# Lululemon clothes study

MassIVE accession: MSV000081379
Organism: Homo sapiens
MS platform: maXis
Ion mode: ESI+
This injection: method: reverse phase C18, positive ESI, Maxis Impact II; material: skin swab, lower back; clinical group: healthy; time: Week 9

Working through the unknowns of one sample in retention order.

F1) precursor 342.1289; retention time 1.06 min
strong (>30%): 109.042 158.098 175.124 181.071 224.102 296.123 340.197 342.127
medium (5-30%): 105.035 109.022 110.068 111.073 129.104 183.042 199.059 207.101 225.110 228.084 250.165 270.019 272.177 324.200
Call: Neutral losses: CH2O2 to 296.123.

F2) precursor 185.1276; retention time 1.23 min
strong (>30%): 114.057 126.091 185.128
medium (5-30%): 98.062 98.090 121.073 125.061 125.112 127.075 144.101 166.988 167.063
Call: Best ion formula, uncertain: C9H17N2O2+.

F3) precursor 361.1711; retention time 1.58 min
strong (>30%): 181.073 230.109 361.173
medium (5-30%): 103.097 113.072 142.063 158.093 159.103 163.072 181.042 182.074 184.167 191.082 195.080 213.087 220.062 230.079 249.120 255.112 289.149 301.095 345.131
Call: Neutral losses: C8H13NO5 to 158.093. By mass alone: 113.072 C5H9N2O+, 103.097 C3H11N4+.

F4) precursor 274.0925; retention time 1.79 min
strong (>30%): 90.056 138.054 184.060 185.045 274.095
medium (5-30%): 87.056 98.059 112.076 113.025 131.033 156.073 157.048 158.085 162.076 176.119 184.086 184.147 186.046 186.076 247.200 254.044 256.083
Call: Best ion formula, uncertain: C11H16NO7+.
Peak formulas, by exact mass: 274.095 = precursor; 256.083 = C11H14NO6+ (loss of H2O); 186.076 = C8H12NO4+ (loss of C3H4O3); 185.045 = C8H9O5+ (loss of C3H7NO2); 184.060 = C8H10NO4+ (loss of C3H6O3); 162.076 = C6H12NO4+; 157.048 = C7H9O4+; 138.054 = C7H8NO2+; 131.033 = C5H7O4+; 112.076 = C6H10NO+; 98.059 = C5H8NO+; 90.056 = C3H8NO2+

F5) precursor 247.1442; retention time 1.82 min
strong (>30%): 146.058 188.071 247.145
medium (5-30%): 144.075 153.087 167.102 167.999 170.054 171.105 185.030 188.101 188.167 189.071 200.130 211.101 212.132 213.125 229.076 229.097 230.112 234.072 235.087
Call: Best ion formula, uncertain: C14H19N2O2+.

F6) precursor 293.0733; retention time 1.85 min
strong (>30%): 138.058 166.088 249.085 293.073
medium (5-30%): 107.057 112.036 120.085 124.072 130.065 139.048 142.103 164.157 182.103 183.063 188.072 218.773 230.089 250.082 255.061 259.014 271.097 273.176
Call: Ion formula C11H14N2NaO6+; adduct and structure open. Another ion of the same compound would help confirm this.

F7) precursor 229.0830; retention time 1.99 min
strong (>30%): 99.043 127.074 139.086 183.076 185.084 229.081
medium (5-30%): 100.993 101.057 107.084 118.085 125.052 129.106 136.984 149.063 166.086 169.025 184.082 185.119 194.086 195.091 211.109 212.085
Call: Neutral losses: CH2O2 to 183.076. By mass alone: 118.085 C5H12NO2+. Candidate ion formulas, none certain: C9H13N2O5+, score 0.45.

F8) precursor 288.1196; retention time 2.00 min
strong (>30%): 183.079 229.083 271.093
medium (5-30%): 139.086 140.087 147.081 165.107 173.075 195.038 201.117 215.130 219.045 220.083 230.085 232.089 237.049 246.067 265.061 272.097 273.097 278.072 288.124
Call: Best ion formula, uncertain: C16H18NO4+. May be an in-source fragment. Much of the strong signal is not assigned to this ion.
